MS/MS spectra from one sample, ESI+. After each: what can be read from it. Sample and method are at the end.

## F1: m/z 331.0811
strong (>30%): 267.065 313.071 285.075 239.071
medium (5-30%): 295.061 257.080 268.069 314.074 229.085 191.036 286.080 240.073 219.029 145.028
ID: The ion is C17H15O7+. Observed at 3.4 min.

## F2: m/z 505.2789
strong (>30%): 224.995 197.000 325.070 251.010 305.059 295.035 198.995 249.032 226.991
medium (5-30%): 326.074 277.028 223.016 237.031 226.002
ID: Unknown. Observed at 3.4 min.

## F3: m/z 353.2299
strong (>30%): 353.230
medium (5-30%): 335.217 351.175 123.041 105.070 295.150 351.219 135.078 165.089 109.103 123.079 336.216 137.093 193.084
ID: Tentative composition C18H34NaO5+. Observed at 3.4 min.
Fragment ions: 105.070 C8H9+ | 135.078 C7H12NaO+ | 137.093 C7H14NaO+ | 165.089 C8H14NaO2+ | 295.150 C14H24NaO5+ (loss of C4H10) | 335.217 C18H32NaO4+ (loss of H2O) | 353.230 C18H34NaO5+ precursor

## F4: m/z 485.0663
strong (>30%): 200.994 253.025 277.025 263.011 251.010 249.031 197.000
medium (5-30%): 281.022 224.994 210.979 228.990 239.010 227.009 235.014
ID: Tentative composition C21H22ClO9S+. Likely class: Isocoumarins and derivatives. Observed at 3.4 min.
Fragment ions: 197.000 C9H6ClO3+ | 200.994 C8H6ClO4+ | 210.979 C9H4ClO4+ | 224.994 C10H6ClO4+ | 227.009 C10H8ClO4+ | 228.990 C9H6ClO5+ | 235.014 C12H8ClO3+ | 239.010 C11H8ClO4+ | 249.031 C13H10ClO3+ | 251.010 C12H8ClO4+ | 253.025 C12H10ClO4+ | 277.025 C14H10ClO4+

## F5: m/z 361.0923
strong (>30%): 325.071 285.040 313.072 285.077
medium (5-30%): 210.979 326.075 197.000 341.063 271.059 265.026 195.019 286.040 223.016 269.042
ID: Tentative composition C18H17O8+. Another ion of the same compound would help confirm this. Observed at 3.4 min.

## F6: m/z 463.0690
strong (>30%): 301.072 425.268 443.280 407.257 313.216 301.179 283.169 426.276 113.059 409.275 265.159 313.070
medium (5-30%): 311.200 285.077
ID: No confident match or formula. Observed at 3.5 min.

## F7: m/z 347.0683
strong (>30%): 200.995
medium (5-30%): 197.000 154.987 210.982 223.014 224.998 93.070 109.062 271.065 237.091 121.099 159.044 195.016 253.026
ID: Fragments with one fitting formula: 93.070 C7H9+. Observed at 3.5 min.

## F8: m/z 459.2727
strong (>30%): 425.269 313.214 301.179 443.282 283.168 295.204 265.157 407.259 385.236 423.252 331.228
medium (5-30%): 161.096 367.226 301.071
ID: Tentative composition C27H39O6+. This scan alone may not settle the call. Observed at 3.5 min.

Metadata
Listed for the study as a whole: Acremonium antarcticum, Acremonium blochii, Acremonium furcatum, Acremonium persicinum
MS platform: impact HD
Study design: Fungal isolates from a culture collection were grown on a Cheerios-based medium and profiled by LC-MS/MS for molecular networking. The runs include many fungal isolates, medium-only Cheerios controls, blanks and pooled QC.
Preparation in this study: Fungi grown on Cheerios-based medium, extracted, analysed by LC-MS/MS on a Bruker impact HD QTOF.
Medium: Cheerios-based medium
Method: LC-MS/MS, Bruker impact HD
Project: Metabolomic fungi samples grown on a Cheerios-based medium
Tags: Metabolomic, fungi, Microbes, Cheerios
